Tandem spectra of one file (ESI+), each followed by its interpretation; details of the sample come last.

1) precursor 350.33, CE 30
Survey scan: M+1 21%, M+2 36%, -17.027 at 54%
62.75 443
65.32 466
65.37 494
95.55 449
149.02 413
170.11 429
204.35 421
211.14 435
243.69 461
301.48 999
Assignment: Composition C19H44NO4+; not identified further. A better scan would help confirm this. tR 24.8 min.

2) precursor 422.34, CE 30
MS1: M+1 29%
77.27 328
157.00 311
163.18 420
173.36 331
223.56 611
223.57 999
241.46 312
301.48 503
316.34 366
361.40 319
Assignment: Ion formula probably C22H46NO6+. The selected precursor is its M+2 isotope peak. tR 24.7 min.

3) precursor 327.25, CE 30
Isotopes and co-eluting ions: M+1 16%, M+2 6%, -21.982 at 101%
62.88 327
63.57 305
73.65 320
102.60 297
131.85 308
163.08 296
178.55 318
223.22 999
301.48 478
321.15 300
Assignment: Composition C17H36NaO4+; not identified further. Another ion of the same compound would help confirm this. tR 24.8 min.

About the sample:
MS platform: Thermo Q Exactive HF-X Orbitrap
Study design: Lipidomics of plasma lipoprotein fractions separated by size exclusion chromatography from transgenic mice carrying human PNPLA3 I148M or wild-type PNPLA3. The aim is to compare triglyceride abundance across VLDL fractions to assess VLDL secretion differences.
Method: reversed phase C30, polarity switching
Run type: pooled QC
Run details: sec fraction: QC Pool; chromatography: Reversed phase; Thermo Accucore C30 (150 x 2.1 mm, 2.6 µm); sample source: Plasma VLDL Fraction
Title: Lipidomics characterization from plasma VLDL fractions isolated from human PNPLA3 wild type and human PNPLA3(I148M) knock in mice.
